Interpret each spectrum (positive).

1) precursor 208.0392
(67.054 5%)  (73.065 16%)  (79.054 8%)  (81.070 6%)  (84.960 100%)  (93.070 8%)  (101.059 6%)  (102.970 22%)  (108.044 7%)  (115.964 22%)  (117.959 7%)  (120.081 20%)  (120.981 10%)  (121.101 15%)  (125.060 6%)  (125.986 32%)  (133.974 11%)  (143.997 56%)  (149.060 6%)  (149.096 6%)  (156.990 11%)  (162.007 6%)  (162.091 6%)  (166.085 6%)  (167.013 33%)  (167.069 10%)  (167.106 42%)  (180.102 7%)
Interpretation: Small ions: 73.065 C4H9O+. Elutes at 8.0 min.

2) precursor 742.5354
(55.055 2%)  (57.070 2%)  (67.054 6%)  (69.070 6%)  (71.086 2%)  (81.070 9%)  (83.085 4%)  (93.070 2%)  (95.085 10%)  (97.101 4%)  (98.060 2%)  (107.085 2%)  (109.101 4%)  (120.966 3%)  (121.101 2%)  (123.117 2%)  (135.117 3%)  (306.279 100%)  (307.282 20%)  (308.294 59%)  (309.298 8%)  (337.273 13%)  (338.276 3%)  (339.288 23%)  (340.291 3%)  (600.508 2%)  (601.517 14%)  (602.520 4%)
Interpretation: Tentatively LNAPE 18:1/N-18:2, CCCCCC=CCC=CCCCCCCCC(=O)NCCOP(=O)(O)OCC(O)COC(=O)CCCCCCCC=CCCCCCCCC or a related isomer (C41H76NO8P, [M+H]+). Elutes at 8.0 min.
Fragment ions: 601.517 C39H69O4+; 339.288 C21H39O3+; 337.273 C21H37O3+; 308.294 C20H38NO+; 306.279 C20H36NO+; 109.101 C8H13+; 97.101 C7H13+; 95.085 C7H11+; 83.085 C6H11+; 81.070 C6H9+; 69.070 C5H9+; 67.054 C5H7+
Candidates for C41H76NO8P [M+H]+, with the chance of each: LNAPE 18:1/N-18:2, CCCCCC=CCC=CCCCCCCCC(=O)NCCOP(=O)(O)OCC(O)COC(=O)CCCCCCCC=CCCCCCCCC, p=56%; other, p=44%

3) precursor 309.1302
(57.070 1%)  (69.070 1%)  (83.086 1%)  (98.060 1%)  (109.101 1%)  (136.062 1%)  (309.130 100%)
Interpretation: Best ion formula, uncertain: C14H22NaO6+. This scan alone may not settle the call. Elutes at 8.0 min.
Fragment ions: 309.130 C14H22NaO6+ precursor; 109.101 C8H13+; 83.086 C6H11+; 69.070 C5H9+; 57.070 C4H9+

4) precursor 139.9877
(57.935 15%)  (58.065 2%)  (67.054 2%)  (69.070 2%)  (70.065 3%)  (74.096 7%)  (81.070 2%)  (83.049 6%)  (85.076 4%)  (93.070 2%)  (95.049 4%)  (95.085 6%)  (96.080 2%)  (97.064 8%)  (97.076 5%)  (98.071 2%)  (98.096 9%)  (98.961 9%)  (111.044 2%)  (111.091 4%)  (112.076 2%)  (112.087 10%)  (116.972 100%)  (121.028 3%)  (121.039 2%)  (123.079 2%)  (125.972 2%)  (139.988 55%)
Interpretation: Not annotated. Elutes at 8.3 min.

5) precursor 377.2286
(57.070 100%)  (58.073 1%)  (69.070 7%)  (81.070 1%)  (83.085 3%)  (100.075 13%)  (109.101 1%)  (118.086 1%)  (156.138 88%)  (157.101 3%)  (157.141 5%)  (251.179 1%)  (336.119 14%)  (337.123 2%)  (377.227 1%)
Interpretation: Best ion formula, uncertain: C20H34NaO5+. This ion alone may not settle the call. Much of the strong signal is not assigned to this ion. Elutes at 8.3 min.

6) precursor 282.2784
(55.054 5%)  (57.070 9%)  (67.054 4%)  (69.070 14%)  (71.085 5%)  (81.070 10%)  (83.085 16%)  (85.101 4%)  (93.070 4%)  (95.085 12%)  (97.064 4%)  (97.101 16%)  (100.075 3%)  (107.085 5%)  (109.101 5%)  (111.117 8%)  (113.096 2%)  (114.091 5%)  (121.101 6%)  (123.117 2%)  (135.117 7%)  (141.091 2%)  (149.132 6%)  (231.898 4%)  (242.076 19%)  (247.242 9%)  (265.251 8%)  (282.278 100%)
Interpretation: Ion formula C18H36NO+; adduct and structure open. Elutes at 7.9 min.
Fragment ions: 282.278 C18H36NO+ precursor; 247.242 C18H31+ loss of H2O + NH3; 149.132 C11H17+; 135.117 C10H15+; 123.117 C9H15+; 121.101 C9H13+; 114.091 C6H12NO+; 113.096 C7H13O+; 111.117 C8H15+; 109.101 C8H13+; 107.085 C8H11+; 100.075 C5H10NO+; 97.101 C7H13+; 97.064 C6H9O+; 95.085 C7H11+; 93.070 C7H9+; 85.101 C6H13+; 83.085 C6H11+; 81.070 C6H9+; 71.085 C5H11+; 69.070 C5H9+; 67.054 C5H7+; 57.070 C4H9+; 55.054 C4H7+

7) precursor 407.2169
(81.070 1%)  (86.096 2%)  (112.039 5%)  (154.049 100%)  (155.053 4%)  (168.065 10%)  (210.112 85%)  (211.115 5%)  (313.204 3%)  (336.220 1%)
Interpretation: Ranked ion formulas (unconfirmed): C21H31N2O6+, score 0.71. If C21H31N2O6+: peaks explained: 210.112 C11H16NO3+, 168.065 C8H10NO3+, 154.049 C7H8NO3+, 112.039 C5H6NO2+. Elutes at 7.9 min.

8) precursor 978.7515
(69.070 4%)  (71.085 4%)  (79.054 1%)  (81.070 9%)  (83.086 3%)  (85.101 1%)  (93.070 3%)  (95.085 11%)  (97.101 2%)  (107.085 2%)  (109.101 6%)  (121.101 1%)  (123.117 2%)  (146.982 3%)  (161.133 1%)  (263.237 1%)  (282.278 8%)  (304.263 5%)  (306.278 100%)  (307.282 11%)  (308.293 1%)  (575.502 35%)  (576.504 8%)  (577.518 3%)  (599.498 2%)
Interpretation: Ion C57H105NO9P+, likely [M+H]+ of C57H104NO9P; structure open. This scan alone may not settle the call. Elutes at 8.3 min.
Fragment ions: 575.502 C37H67O4+; 306.278 C20H36NO+; 304.263 C20H34NO+; 282.278 C18H36NO+; 109.101 C8H13+; 95.085 C7H11+; 81.070 C6H9+
Candidates for C57H104NO9P [M+H]+, with the chance of each: CCCCCC=CCC=CCCCCCCCC(=O)NCCOP(=O)(O)OCC(COC(=O)CCCCCCCCCCCCCCC)OC(=O)CCCCCCCC=CCC=CCCCCC, p=30%; CCCCCC=CCC=CCCCCCCCC(=O)NCCOP(=O)(O)OCC(COC(=O)CCCCCCCC=CCC=CCCCCC)OC(=O)CCCCCCCCCCCCCCC, p=18%; other, p=52%

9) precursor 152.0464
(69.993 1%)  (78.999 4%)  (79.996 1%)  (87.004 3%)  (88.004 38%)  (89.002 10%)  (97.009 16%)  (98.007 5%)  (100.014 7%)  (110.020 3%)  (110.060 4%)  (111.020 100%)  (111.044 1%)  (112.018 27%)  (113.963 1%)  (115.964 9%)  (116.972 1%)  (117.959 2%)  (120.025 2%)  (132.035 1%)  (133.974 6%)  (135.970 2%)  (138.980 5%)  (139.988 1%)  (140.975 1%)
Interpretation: Best ion formula, uncertain: C6H11KNO+. This ion alone may not settle the call. Elutes at 7.9 min.
Fragment ions: 111.020 C4H8KO+ loss of C2H3N

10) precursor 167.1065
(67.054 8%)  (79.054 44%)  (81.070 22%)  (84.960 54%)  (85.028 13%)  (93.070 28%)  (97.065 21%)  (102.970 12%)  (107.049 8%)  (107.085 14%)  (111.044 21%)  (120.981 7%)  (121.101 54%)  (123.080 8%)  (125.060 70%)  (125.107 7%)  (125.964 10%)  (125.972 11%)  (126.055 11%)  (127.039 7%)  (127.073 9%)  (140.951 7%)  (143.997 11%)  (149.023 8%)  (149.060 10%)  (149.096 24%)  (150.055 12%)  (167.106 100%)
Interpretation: Ion C10H15O2+, likely [M+H]+ of C10H14O2; structure open. Elutes at 8.2 min.
Fragment ions: 167.106 C10H15O2+ precursor; 149.096 C10H13O+ loss of H2O; 125.060 C7H9O2+ loss of C3H6; 123.080 C8H11O+ loss of C2H4O; 121.101 C9H13+ loss of CH2O2; 111.044 C6H7O2+ loss of C4H8; 107.085 C8H11+ loss of C2H4O2; 107.049 C7H7O+ loss of C3H8O; 97.065 C6H9O+ loss of C4H6O; 93.070 C7H9+ loss of C3H6O2; 85.028 C4H5O2+ loss of C6H10; 81.070 C6H9+ loss of C4H6O2; 79.054 C6H7+ loss of C4H8O2; 67.054 C5H7+
Candidates for C10H14O2 [M+H]+, with the chance of each: Perillic acid, C=C(C)C1CC=C(C(=O)O)CC1, p=20%; myrtenic acid, CC1(C)C2CC=C(C(=O)O)C1C2, p=6%; other, p=74%

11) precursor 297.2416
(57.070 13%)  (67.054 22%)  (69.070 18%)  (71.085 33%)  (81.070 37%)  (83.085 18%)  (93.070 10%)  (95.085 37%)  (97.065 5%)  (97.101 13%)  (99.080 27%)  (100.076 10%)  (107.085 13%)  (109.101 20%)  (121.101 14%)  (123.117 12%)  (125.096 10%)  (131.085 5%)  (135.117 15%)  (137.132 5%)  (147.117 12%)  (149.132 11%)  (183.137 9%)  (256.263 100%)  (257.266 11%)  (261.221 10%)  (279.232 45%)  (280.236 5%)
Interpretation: Ion formula C18H33O3+; adduct and structure open. Elutes at 8.3 min.
Fragment ions: 279.232 C18H31O2+ loss of H2O; 261.221 C18H29O+ loss of 2 H2O; 183.137 C11H19O2+; 149.132 C11H17+; 147.117 C11H15+; 137.132 C10H17+; 135.117 C10H15+; 131.085 C10H11+; 125.096 C8H13O+; 123.117 C9H15+; 121.101 C9H13+; 109.101 C8H13+; 107.085 C8H11+; 99.080 C6H11O+; 97.101 C7H13+; 97.065 C6H9O+; 95.085 C7H11+; 93.070 C7H9+; 83.085 C6H11+; 81.070 C6H9+; 71.085 C5H11+; 69.070 C5H9+; 67.054 C5H7+; 57.070 C4H9+

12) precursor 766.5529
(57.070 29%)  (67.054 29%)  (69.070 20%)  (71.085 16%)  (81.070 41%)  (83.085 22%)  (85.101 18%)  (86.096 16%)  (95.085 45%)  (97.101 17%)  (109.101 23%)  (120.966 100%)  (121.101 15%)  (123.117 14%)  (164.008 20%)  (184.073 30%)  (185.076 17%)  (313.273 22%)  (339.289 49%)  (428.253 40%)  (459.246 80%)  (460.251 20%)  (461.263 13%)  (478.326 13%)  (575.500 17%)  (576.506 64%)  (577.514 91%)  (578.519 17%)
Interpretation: Small ions: 123.117 C9H15+, 121.101 C9H13+, 109.101 C8H13+, 97.101 C7H13+, 95.085 C7H11+, 86.096 C5H12N+, 85.101 C6H13+, 83.085 C6H11+, 81.070 C6H9+, 71.085 C5H11+, 69.070 C5H9+, 67.054 C5H7+, 57.070 C4H9+. Elutes at 8.2 min.

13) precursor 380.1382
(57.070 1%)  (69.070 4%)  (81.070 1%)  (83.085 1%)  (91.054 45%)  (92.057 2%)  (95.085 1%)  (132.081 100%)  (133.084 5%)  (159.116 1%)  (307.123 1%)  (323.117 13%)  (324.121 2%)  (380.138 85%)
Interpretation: [M+H]+ of C24H17N3O2, probably Benzomalvin B, CN1C(=O)c2ccccc2-n2c(nc3ccccc3c2=O)C1=Cc1ccccc1. Likely class: Pyrimidodiazepines. Elutes at 8.3 min.
Fragment ions: 380.138 C24H18N3O2+ precursor; 323.117 C22H15N2O+ loss of C2H3NO; 132.081 C9H10N+; 91.054 C7H7+ benzyl/tropylium
Candidates for C24H17N3O2 [M+H]+, with the chance of each: Benzomalvin B, CN1C(=O)c2ccccc2-n2c(nc3ccccc3c2=O)C1=Cc1ccccc1, p=73%; other, p=27%

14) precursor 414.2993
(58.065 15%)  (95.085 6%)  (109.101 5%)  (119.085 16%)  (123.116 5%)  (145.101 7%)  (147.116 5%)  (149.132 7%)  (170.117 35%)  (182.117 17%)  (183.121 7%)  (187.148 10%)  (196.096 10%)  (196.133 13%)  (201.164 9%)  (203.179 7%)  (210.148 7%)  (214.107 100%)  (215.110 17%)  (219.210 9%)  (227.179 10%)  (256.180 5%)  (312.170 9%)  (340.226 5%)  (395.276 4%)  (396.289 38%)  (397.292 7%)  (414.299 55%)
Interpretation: Ion C26H40NO3+, likely [M+H]+ of C26H39NO3; structure open. Elutes at 8.0 min.
Fragment ions: 414.299 C26H40NO3+ precursor; 396.289 C26H38NO2+ loss of H2O; 340.226 C22H30NO2+ loss of C4H10O; 227.179 C17H23+; 219.210 C16H27+; 210.148 C12H20NO2+; 203.179 C15H23+; 201.164 C15H21+; 196.133 C11H18NO2+; 196.096 C10H14NO3+; 187.148 C14H19+; 182.117 C10H16NO2+; 170.117 C9H16NO2+; 149.132 C11H17+; 147.116 C11H15+; 145.101 C11H13+; 123.116 C9H15+; 119.085 C9H11+; 109.101 C8H13+; 95.085 C7H11+; 58.065 C3H8N+
Candidates for C26H39NO3 [M+H]+, with the chance of each: CC=C(C)C1C=CC2CC(C)CC(C)C2C1C(O)=C1C(=O)C(C(C)CC)N(C)C1=O, p=28%; Trichobotrysin E, CC=C(C)C1C(C)=CC2CCCC(C)C2C1C(O)=C1C(=O)C(C(C)CC)N(C)C1=O, p=17%; other, p=55%

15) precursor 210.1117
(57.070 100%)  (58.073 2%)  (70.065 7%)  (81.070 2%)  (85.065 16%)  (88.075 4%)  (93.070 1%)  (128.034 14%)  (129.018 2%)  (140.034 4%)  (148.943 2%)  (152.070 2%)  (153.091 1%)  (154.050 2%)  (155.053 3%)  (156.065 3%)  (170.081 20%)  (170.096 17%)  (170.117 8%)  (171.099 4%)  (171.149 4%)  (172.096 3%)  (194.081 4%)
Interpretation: Best ion formula, uncertain: C11H16NO3+. Elutes at 8.2 min.
Fragment ions: 170.081 C8H12NO3+ loss of C3H4; 140.034 C6H6NO3+ loss of C5H10; 128.034 C5H6NO3+ loss of C6H10; 85.065 C5H9O+; 70.065 C4H8N+; 57.070 C4H9+

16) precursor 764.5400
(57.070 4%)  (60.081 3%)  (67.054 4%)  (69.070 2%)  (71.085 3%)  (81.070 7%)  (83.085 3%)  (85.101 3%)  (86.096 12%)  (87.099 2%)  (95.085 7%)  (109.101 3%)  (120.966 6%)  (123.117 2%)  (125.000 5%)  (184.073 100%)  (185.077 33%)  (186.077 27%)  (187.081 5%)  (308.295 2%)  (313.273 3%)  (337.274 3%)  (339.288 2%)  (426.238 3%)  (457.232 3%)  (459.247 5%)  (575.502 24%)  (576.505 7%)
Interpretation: Small ions: 95.085 C7H11+, 86.096 C5H12N+, 81.070 C6H9+. Elutes at 8.1 min.

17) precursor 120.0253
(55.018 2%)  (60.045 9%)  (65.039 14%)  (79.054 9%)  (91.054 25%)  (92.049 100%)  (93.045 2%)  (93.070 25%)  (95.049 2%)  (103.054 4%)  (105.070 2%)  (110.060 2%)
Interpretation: No confident match or formula. Elutes at 8.2 min.

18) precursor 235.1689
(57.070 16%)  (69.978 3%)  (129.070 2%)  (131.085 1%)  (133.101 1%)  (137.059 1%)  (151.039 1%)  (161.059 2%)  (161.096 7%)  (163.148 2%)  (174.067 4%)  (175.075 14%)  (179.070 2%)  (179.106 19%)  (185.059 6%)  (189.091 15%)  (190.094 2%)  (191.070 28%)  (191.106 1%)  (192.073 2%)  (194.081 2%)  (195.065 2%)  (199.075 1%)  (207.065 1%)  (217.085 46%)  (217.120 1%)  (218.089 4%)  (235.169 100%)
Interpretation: Ion C15H23O2+, likely [M+H]+ of C15H22O2; structure open. Elutes at 8.1 min.

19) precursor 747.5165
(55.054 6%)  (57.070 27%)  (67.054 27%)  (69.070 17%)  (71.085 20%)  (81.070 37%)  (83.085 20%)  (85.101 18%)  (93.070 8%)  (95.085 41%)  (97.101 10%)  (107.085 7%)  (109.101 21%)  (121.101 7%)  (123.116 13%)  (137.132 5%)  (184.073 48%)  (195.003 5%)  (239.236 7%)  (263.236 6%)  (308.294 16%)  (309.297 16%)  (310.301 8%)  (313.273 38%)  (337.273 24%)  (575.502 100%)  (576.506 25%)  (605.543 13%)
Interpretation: Small ions: 137.132 C10H17+, 123.116 C9H15+, 121.101 C9H13+, 109.101 C8H13+, 107.085 C8H11+, 97.101 C7H13+, 95.085 C7H11+, 93.070 C7H9+, 85.101 C6H13+, 83.085 C6H11+, 81.070 C6H9+, 71.085 C5H11+, 69.070 C5H9+, 67.054 C5H7+, 57.070 C4H9+, 55.054 C4H7+. Elutes at 8.2 min.

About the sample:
Acquired on: Q Exactive
Sample: run type: standard; extract: ethyl acetate; method: C18 reverse phase, positive ESI, Q Exactive
Study: Chemical and Genetic Fungal Diversity
Keywords: LCMS, ALTERNARIA
Repository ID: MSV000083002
